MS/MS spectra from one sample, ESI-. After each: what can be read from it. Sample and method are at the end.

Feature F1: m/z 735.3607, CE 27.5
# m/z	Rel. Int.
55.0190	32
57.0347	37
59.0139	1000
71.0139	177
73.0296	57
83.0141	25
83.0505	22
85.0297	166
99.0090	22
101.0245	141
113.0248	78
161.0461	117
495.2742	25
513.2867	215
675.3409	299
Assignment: Neutral losses: C2H4O2 to 675.3409. By mass alone: 161.0461 C6H9O5-, 113.0248 C5H5O3-, 101.0245 C4H5O3-, 85.0297 C4H5O2-, 73.0296 C3H5O2-, 71.0139 C3H3O2-, 59.0139 C2H3O2-. Tentative formulas, best first: C38H55O14- (98% of fragment height).

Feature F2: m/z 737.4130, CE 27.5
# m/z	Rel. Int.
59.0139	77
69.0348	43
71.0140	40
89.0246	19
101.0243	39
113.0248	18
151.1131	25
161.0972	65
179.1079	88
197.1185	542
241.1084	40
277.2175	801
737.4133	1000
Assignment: Ion C39H61O13-, likely [M-H]- of C39H62O13; structure open. (p = 0.76).
Annotated peaks: 737.4133 C39H61O13- (precursor); 277.2175 C18H29O2-; 241.1084 C12H17O5-; 197.1185 C11H17O3-; 179.1079 C11H15O2-; 161.0972 C11H13O-; 101.0243 C4H5O3-; 71.0140 C3H3O2-; 69.0348 C4H5O-; 59.0139 C2H3O2-

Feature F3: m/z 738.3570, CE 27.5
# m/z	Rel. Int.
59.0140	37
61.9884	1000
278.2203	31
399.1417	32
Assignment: No annotation.

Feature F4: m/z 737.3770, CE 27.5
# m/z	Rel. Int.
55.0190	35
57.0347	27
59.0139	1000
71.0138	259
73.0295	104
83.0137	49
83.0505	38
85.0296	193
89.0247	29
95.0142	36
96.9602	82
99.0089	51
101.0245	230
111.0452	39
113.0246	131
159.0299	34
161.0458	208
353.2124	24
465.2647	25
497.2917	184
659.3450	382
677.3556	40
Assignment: Ion C38H57O14-, likely [M-H]- of C38H58O14; structure open. Class: Steroids and steroid derivatives. (p = 0.74).
Annotated peaks: 677.3556 C36H53O12- (loss of C2H4O2); 659.3450 C36H51O11- (loss of C2H6O3); 497.2917 C30H41O6-; 161.0458 C6H9O5-; 113.0246 C5H5O3-; 101.0245 C4H5O3-; 99.0089 C4H3O3-; 85.0296 C4H5O2-; 83.0137 C4H3O2-; 73.0295 C3H5O2-; 71.0138 C3H3O2-; 59.0139 C2H3O2-
Structure candidates for C38H58O14 [M-H]-, most likely first: Urechitoxin, COC1CC(OC2CCC3(C)C(CCC4C3CCC3(C)C(C5=CC(=O)OC5)C(OC(C)=O)CC43O)C2)OC(C)C1OC1OC(CO)C(O)C(O)C1O: 0.22; none of these: 0.78

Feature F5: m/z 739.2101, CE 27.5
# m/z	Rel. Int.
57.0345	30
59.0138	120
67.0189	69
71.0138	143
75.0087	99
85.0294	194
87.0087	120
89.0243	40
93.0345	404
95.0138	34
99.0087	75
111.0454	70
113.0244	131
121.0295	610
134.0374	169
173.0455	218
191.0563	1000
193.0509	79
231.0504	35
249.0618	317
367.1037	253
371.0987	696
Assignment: Ion formula probably C33H39O19-. (p = 0.76).
Annotated peaks: 371.0987 C16H19O10-; 367.1037 C17H19O9-; 249.0618 C9H13O8-; 193.0509 C10H9O4-; 191.0563 C7H11O6-; 173.0455 C7H9O5-; 134.0374 C8H6O2-•; 121.0295 C7H5O2-; 113.0244 C5H5O3-; 111.0454 C6H7O2-; 99.0087 C4H3O3-; 93.0345 C6H5O-; 89.0243 C3H5O3-; 87.0087 C3H3O3-; 85.0294 C4H5O2-; 75.0087 C2H3O3-; 71.0138 C3H3O2-; 67.0189 C4H3O-; 59.0138 C2H3O2-

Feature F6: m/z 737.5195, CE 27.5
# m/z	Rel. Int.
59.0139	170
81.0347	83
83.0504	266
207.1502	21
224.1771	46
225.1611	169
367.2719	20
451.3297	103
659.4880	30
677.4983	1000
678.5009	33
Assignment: Neutral losses: C2H4O2 to 677.4983. By mass alone: 83.0504 C5H7O-, 81.0347 C5H5O-, 59.0139 C2H3O2-.

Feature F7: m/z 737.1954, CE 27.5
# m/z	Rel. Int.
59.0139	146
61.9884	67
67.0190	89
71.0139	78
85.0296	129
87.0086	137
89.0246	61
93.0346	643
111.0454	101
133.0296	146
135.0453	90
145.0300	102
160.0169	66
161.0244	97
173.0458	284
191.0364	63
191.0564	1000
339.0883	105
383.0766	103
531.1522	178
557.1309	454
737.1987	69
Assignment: By mass alone: 173.0458 C7H9O5-, 111.0454 C6H7O2-, 93.0346 C6H5O-, 89.0246 C3H5O3-, 87.0086 C3H3O3-, 85.0296 C4H5O2-, 71.0139 C3H3O2-, 67.0190 C4H3O-, 59.0139 C2H3O2-. Commonly read as 93.0346 (phenolate), though other structures fit. Tentative formulas, best first: C33H37O19- (94% of fragment height).

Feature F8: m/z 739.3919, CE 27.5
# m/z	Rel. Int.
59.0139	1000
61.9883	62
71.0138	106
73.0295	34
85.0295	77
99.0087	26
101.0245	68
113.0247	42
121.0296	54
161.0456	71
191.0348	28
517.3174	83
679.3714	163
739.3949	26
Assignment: Ion formula probably C38H59O14-. (p = 0.79).
Annotated peaks: 739.3949 C38H59O14- (precursor); 679.3714 C36H55O12- (loss of C2H4O2); 517.3174 C30H45O7-; 161.0456 C6H9O5-; 121.0296 C7H5O2-; 113.0247 C5H5O3-; 101.0245 C4H5O3-; 85.0295 C4H5O2-; 71.0138 C3H3O2-; 59.0139 C2H3O2-

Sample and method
Source given for the study: Crataegus pinnatifida
Mass spectrometer: Q Exactive
Study: Reference metabolome of Crataegus pinnatifida, several tissues, redundant spectra removed
